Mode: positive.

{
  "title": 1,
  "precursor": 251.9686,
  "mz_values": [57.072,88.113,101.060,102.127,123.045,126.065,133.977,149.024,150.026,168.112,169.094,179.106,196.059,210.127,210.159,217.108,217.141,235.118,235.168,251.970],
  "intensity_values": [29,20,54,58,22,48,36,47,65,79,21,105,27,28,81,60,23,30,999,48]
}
Formula: undetermined. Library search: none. RT 750 s.

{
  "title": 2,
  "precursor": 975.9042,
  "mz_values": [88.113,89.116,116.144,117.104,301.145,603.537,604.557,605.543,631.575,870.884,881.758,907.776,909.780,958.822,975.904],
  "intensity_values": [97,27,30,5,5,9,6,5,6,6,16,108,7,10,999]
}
Best ion formula, uncertain: C61H119N2O6+. Another ion of the same compound would help confirm this. RT 641 s.

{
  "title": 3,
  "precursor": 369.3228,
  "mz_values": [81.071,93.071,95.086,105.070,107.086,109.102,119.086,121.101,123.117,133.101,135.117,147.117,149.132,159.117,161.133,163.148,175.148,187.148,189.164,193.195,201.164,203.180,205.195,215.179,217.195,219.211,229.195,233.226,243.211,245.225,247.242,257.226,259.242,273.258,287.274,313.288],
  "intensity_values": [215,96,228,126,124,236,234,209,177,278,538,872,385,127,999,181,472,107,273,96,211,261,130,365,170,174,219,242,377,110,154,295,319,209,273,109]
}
Fragments with one fitting formula: 163.148 C12H19+, 161.133 C12H17+, 159.117 C12H15+, 149.132 C11H17+, 147.117 C11H15+, 135.117 C10H15+, 133.101 C10H13+, 123.117 C9H15+, 121.101 C9H13+, 119.086 C9H11+, 109.102 C8H13+, 107.086 C8H11+, 105.070 C8H9+, 95.086 C7H11+, 93.071 C7H9+. Formula candidates: C20H41N4O2+ (82% of fragment height). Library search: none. RT 664 s.

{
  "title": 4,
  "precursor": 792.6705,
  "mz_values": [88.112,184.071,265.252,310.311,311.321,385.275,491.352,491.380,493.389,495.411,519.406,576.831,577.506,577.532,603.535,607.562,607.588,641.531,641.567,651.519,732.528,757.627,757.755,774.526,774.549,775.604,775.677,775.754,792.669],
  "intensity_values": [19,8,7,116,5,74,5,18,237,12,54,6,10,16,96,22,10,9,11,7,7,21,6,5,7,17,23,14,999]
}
Probably HexCer 42:2;O2, C48H91NO8, as [M+H-H2O]+. RT 519 s.
Annotated peaks: 792.669: C48H90NO7+ (precursor); 603.535: C39H71O4+; 577.506: C33H69O7+; 519.406: C32H55O5+; 493.389: C30H53O5+; 385.275: C25H37O3+; 310.311: C20H40NO+; 88.112: C5H14N+

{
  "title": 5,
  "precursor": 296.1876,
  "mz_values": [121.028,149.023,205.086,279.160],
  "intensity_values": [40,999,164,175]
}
[M+NH4]+ of C16H22O4; probably Dibutyl phthalate, CCCCOC(=O)c1ccccc1C(=O)OCCCC or a near isomer. RT 598 s.
Ranked candidates for C16H22O4 [M+NH4]+: Dibutyl phthalate, CCCCOC(=O)c1ccccc1C(=O)OCCCC: 45%; Diisobutyl phthalate, CC(C)COC(=O)c1ccccc1C(=O)OCC(C)C: 3%; none of these: 52%
Annotated peaks: 279.160: C16H23O4+ loss of NH3; 149.023: C8H5O3+

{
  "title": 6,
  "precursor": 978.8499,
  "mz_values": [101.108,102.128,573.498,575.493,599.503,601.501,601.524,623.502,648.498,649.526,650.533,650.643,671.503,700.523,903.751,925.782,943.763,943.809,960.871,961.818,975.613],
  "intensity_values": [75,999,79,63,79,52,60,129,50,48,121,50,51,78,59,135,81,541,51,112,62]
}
Precursor loses H2O + NH3 to 943.809. Fragments with one fitting formula: 102.128 C6H16N+. Formula: undetermined. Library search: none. RT 602 s.

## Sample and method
Sample origin: Mus musculus
Material: plasma
Treatment: control diet
Strain: C57BL/6
Time: 16 weeks of age
Title: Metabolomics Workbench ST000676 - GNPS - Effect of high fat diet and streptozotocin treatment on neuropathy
